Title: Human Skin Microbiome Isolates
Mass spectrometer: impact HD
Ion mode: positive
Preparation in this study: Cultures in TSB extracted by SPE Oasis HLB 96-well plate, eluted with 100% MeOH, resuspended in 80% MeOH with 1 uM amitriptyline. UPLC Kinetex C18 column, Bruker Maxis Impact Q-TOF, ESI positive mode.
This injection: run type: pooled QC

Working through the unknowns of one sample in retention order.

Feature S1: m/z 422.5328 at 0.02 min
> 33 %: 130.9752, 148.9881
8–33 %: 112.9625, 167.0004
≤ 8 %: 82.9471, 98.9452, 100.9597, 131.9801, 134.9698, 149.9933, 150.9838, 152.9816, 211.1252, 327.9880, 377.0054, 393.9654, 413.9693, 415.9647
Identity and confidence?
Likely inorganic or metal-containing ion. (p = 0.80)

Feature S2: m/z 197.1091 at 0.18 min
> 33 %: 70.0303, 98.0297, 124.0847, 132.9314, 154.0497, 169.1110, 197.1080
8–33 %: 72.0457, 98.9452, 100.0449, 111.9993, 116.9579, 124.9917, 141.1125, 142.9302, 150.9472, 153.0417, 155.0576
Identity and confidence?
No formula scored well. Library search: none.

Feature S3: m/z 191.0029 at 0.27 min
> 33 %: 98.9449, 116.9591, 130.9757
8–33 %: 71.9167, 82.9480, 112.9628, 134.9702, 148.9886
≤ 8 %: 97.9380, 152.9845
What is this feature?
Likely inorganic or metal-containing ion. (p = 0.80)

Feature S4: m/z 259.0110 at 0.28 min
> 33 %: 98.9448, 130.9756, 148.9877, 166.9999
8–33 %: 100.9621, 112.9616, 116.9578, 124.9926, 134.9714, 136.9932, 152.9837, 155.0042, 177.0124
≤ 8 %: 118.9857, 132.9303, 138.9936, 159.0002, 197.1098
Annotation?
Likely inorganic or metal-containing ion. (p = 0.80)

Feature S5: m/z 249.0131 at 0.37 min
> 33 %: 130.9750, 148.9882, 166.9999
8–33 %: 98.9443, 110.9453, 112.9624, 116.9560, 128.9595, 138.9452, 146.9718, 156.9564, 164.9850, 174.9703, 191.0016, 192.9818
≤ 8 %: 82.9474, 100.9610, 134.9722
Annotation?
Likely inorganic or metal-containing ion. (p = 0.80)

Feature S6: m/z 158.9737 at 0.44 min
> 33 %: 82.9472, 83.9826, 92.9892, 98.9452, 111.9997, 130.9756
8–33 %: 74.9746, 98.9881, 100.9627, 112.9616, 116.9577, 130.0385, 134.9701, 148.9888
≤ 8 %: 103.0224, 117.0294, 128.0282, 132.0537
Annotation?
Likely inorganic or metal-containing ion. (p = 0.80)

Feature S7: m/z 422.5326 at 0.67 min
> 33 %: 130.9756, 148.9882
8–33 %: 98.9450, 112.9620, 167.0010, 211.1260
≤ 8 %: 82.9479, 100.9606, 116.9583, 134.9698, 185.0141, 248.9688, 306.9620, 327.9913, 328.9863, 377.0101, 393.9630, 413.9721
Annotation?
Likely inorganic or metal-containing ion. (p = 0.80)

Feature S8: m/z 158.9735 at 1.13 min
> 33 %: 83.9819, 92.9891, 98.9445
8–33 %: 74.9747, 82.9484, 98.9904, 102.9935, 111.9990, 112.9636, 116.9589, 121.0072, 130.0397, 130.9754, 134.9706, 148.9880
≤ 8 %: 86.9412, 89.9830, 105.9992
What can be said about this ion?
Likely inorganic or metal-containing ion. (p = 0.80)

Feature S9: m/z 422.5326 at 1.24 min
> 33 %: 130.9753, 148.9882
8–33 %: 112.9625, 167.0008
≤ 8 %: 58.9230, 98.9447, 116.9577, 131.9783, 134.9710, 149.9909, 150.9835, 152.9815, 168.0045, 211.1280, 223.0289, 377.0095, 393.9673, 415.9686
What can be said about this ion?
Likely inorganic or metal-containing ion. (p = 0.80)

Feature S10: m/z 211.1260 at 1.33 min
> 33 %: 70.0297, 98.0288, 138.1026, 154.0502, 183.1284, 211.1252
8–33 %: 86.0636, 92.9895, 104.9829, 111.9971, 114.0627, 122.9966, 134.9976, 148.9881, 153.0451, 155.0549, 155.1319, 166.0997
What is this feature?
No formula scored well. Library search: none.

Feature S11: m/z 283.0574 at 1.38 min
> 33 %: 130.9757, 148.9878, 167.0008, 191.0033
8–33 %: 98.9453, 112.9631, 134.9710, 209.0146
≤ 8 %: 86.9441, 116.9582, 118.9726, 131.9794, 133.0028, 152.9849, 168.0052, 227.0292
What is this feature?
Likely inorganic or metal-containing ion. (p = 0.80)

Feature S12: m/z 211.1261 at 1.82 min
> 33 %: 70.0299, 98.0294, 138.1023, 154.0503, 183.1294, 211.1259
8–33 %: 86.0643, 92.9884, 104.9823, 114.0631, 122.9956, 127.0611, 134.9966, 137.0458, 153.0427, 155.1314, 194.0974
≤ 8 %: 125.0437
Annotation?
No formula scored well. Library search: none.

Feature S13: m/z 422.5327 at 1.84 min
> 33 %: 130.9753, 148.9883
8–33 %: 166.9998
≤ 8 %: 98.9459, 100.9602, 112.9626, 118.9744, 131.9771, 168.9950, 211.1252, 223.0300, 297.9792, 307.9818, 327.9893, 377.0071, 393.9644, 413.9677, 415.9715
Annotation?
Likely inorganic or metal-containing ion. (p = 0.80)

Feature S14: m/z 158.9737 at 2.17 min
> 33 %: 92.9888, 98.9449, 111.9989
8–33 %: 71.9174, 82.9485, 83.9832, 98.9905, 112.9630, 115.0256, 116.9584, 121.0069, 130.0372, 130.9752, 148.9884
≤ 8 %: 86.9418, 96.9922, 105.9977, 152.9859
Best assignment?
Likely inorganic or metal-containing ion. (p = 0.80)

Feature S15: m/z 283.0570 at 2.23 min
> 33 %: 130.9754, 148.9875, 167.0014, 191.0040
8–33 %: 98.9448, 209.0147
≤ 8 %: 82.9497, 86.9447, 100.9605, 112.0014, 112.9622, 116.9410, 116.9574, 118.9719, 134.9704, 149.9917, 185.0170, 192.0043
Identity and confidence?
Likely inorganic or metal-containing ion. (p = 0.80)
